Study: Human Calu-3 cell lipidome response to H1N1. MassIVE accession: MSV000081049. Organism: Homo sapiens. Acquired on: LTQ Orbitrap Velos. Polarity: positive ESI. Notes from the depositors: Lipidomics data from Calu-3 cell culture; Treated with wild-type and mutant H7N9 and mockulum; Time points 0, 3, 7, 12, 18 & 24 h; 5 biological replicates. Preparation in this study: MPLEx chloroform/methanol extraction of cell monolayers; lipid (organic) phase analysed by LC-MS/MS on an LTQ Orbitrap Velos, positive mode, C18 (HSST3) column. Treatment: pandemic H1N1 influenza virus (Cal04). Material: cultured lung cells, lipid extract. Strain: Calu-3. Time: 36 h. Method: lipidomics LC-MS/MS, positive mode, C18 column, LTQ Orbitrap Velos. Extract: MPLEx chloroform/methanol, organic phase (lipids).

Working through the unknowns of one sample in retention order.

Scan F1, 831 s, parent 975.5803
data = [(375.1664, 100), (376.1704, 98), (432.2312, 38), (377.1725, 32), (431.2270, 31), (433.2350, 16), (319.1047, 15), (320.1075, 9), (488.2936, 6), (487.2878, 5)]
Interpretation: Ion formula probably C54H82N2NaO12+. The selected precursor is its M+2 isotope peak.

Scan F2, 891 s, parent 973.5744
data = [(375.1666, 100), (431.2278, 37, "C21H35O9+"), (319.1046, 11, "C17H16N2NaO3+"), (487.2894, 6)]
Interpretation: Ion formula probably C54H82N2NaO12+. This scan alone may not settle the call.

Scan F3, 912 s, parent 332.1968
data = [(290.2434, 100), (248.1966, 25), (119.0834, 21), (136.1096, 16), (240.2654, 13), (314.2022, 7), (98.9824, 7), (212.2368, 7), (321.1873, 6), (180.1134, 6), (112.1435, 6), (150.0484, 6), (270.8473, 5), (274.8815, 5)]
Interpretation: Ion formula probably C18H26N3O3+. The call may need more than this one scan.

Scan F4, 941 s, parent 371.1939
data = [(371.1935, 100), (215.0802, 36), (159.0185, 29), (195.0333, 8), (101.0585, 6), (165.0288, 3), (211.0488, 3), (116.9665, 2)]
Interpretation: Reads as metal adduct ion.

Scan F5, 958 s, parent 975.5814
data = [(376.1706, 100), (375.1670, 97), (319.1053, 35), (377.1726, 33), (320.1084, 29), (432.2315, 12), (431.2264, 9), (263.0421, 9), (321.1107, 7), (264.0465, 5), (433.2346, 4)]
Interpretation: Ion formula probably C58H87O8P2+. The selected precursor is its M+2 isotope peak.

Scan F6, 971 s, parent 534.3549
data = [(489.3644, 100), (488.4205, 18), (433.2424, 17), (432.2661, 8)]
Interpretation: Tentative formulas, best first: C27H53NO7P+ 0.19. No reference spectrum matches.

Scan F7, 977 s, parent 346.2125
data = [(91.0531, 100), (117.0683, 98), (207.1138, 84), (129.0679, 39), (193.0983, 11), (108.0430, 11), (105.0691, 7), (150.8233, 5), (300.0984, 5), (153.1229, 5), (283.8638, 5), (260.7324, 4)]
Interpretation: Ion formula probably C19H28N3O3+.

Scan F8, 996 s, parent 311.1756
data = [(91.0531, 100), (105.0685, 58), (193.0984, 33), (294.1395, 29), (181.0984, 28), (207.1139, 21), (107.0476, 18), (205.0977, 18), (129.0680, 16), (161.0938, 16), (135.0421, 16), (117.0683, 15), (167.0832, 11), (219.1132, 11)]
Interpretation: Ion formula probably C19H23N2O2+. This scan alone may not settle the call.
